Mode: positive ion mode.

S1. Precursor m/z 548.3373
strong (>30%): 111.081 [C7H11O+] 124.039 [C6H6NO2+] 173.096 [C12H13O+] 171.080 [C12H11O+] 548.337 [C34H46NO5+ (precursor)] 147.080 [C10H11O+]
medium (5-30%): 407.296 [C28H39O2+ (loss of C6H7NO3)] 267.174 83.086 [C6H11+] 307.205 121.101 [C9H13+] 325.215 161.132 [C12H17+] 107.086 [C8H11+]
-> Likely formula C34H45NO5 ([M+H]+, ion C34H46NO5+). Class: Steroids and steroid derivatives. (p = 0.73).

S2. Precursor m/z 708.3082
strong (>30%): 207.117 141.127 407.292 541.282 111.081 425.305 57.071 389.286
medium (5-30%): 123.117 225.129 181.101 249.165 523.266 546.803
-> Fragments with one fitting formula: 141.127 C9H17O+, 123.117 C9H15+, 111.081 C7H11O+.

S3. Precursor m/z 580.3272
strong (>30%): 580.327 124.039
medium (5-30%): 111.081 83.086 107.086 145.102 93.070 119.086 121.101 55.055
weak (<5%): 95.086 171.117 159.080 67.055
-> Ranked ion formulas (unconfirmed): C34H46NO7+ (79% of fragment height). If C34H46NO7+: main product ions: 171.117 C13H15+, 159.080 C11H11O+, 145.102 C11H13+, 124.039 C6H6NO2+, 121.101 C9H13+, 119.086 C9H11+, 111.081 C7H11O+, 107.086 C8H11+, 95.086 C7H11+, 93.070 C7H9+, 83.086 C6H11+, 67.055 C5H7+, 55.055 C4H7+.

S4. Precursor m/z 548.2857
strong (>30%): 453.227 [C27H33O6+ (loss of C2H9NO3)]
medium (5-30%): 81.070 [C6H9+] 109.065 [C7H9O+]
weak (<5%): 453.164 351.315 139.112 [C9H15O+] 175.111 464.134 102.958 194.858 103.919 96.899
-> Best ion formula, uncertain: C29H42NO9+. (p = 0.55).

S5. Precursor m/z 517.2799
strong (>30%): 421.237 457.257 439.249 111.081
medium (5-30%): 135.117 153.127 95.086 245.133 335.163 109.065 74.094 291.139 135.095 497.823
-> Best ion formula, uncertain: C29H41O8+.

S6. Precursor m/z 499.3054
strong (>30%): 141.127 [C9H17O+] 121.065 [C8H9O+] 57.071 [C4H9+] 221.096 [C16H13O+]
medium (5-30%): 131.085 [C10H11+] 185.133 [C14H17+] 273.221 393.276 123.117 [C9H15+] 421.275 [C28H37O3+ (loss of C2H6O3)] 137.133 [C10H17+] 499.303 [C30H43O6+ (precursor)] 263.145 81.070 [C6H9+]
-> Best ion formula, uncertain: C30H43O6+. (p = 0.76).

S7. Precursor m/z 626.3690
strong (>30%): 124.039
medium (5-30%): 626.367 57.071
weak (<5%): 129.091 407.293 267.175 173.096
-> Ranked ion formulas (unconfirmed): C36H52NO8+ (64% of fragment height). If C36H52NO8+: assigned ions: 124.039 C6H6NO2+, 57.071 C4H9+.

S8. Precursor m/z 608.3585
strong (>30%): 608.358 [C36H50NO7+ (precursor)] 111.081 [C7H11O+] 124.039 [C6H6NO2+]
medium (5-30%): 173.096 [C12H13O+] 147.080 [C10H11O+] 267.175 [C19H23O+] 548.336 83.086 [C6H11+] 171.080 [C12H11O+] 95.086 [C7H11+] 145.100 107.086 [C8H11+] 121.101 [C9H13+] 159.080 [C11H11O+]
-> Likely formula C36H49NO7 ([M+H]+, ion C36H50NO7+). Class: Steroids and steroid derivatives. (p = 0.87).
Chance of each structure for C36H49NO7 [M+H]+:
CC(=O)OC1CC(=O)C=C2CC(O)C3C4CCC(C(C)C5CC6(C)OC(c7cccnc7)(O5)OC6(C)C)C4(C)CCC3C21C, p=15%
CC(=O)OC1CC(=O)C=C2CC(O)C3C4CCC(C(C)C(CC5(C)OC5(C)C)OC(=O)c5cccnc5)C4(C)CCC3C21C, p=8%
not listed, p=77%

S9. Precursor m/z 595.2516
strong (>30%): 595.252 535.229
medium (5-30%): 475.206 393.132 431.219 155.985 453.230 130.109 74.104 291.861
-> Best ion formula, uncertain: C31H40NaO10+.

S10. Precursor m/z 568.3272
strong (>30%): 124.040 [C6H6NO2+] 568.326 [C33H46NO7+ (precursor)]
medium (5-30%): 414.263 [C22H38O7+•] 95.050 [C6H7O+] 111.081 [C7H11O+] 81.070 [C6H9+] 83.086 [C6H11+] 137.059 [C8H9O2+] 109.065 [C7H9O+] 85.065 [C5H9O+] 55.055 [C4H7+] 443.992 430.065
weak (<5%): 160.099
-> Best ion formula, uncertain: C33H46NO7+. A better scan would help confirm this. (p = 0.78).

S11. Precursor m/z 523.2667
strong (>30%): 523.267 [C29H40NaO7+ (precursor)]
medium (5-30%): 463.245 [C27H36NaO5+ (loss of C2H4O2)]
weak (<5%): 58.141 96.838 58.139 74.114 381.172 123.487 67.538 55.757 51.472 62.113
-> The ion is C29H40NaO7+. Another ion of the same compound would help confirm this. (p = 0.91).

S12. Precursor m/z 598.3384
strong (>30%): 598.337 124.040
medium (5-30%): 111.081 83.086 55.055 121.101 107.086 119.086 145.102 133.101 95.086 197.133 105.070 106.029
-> Ranked ion formulas (unconfirmed): C34H48NO8+ (80% of fragment height). Fragments with one fitting formula: 145.102 C11H13+, 133.101 C10H13+, 124.040 C6H6NO2+, 121.101 C9H13+, 119.086 C9H11+, 111.081 C7H11O+, 107.086 C8H11+, 105.070 C8H9+, 95.086 C7H11+, 83.086 C6H11+.

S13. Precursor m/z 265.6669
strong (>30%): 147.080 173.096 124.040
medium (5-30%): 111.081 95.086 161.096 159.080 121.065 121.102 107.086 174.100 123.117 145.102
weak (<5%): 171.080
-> No confident match or formula.

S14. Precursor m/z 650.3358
strong (>30%): 111.081 [C7H11O+]
medium (5-30%): 281.153 237.127 147.081 [C10H11O+] 263.144 [C19H19O+] 223.112 [C16H15O+] 262.948
weak (<5%): 144.961 94.928 302.370 151.858
-> Best ion formula, uncertain: C34H52NO9S+. (p = 0.55).
Chance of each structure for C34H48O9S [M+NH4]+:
CSC(=O)CC(=O)OC(C)(C)C(C)(O)CC1OC2(C(O)CC3C4C(OC(C)=O)CC5=CC(=O)C=CC5(C)C4CCC32C)C1C, p=11%
not listed, p=89%

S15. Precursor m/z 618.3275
strong (>30%): 453.228 [C27H33O6+ (loss of C6H15NO4)]
medium (5-30%): 81.071 [C6H9+]
weak (<5%): 109.065 453.162 139.112 348.723 411.226
-> Best ion formula, uncertain: C33H48NO10+. (p = 0.56).
